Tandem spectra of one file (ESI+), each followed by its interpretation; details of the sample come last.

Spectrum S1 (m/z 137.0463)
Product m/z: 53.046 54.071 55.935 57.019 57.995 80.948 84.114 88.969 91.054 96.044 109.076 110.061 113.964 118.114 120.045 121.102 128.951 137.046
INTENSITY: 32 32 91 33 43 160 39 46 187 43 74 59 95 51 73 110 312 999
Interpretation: Composition C5H5N4O+; not identified further. This scan alone may not settle the call. RT = 0.5 min

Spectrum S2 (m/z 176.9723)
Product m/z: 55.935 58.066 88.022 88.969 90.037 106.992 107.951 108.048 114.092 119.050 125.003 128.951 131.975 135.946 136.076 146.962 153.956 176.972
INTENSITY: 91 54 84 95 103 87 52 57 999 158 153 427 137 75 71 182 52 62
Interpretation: Reads as inorganic or metal-containing ion. RT = 0.6 min

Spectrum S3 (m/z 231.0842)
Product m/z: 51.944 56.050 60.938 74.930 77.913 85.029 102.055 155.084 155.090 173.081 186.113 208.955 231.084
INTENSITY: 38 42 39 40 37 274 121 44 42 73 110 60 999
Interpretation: C8H16NaO6+; most likely C8H16O6 as [M+Na]+. No structure assigned. RT = 0.6 min

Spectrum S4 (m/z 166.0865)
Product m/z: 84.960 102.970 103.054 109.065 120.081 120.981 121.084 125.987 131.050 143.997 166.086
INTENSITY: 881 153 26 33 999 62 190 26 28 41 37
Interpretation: [M+H]+ of C9H11NO2, probably Phenylalanine, NC(Cc1ccccc1)C(=O)O. Some main peaks are unassigned, so the spectrum may be mixed. RT = 0.6 min

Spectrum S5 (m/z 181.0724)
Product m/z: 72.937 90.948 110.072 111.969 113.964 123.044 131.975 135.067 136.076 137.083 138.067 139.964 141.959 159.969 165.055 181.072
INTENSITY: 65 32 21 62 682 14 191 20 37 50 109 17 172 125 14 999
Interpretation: Composition C7H9N4O2+; not identified further. Some main peaks are unassigned, so the spectrum may be mixed. RT = 0.6 min

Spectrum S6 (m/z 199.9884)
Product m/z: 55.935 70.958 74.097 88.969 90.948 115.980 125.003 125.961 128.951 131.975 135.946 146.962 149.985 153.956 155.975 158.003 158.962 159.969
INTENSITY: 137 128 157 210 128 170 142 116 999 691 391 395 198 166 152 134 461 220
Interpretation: Reads as inorganic or metal-containing ion. RT = 0.6 min

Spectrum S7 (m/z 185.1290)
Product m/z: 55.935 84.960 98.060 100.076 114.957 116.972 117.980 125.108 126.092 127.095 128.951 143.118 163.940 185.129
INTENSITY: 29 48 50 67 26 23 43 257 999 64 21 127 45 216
annotation: - - [C5H8NO+ (C4H9NO lost)] [C5H10NO+ (C4H7NO lost)] - - - [C7H13N2+ (C2H4O2 lost)] [C7H12NO+ (C2H5NO lost)] - - [C7H15N2O+ (C2H2O lost)] - [C9H17N2O2+ precursor]
Interpretation: C9H17N2O2+; most likely C9H16N2O2 as [M+H]+. No structure assigned. RT = 0.6 min.
Candidates for C9H16N2O2 [M+H]+, with the chance of each: N-[3-(2-oxopyrrolidin-1-yl)propyl]acetamide, CC(=O)NCCCN1CCCC1=O 44% | none of these 56%

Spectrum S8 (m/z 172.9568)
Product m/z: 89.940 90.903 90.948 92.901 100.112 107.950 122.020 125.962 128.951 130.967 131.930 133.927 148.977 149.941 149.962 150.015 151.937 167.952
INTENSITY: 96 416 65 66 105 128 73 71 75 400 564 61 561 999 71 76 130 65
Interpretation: Reads as inorganic or metal-containing ion. RT = 0.7 min
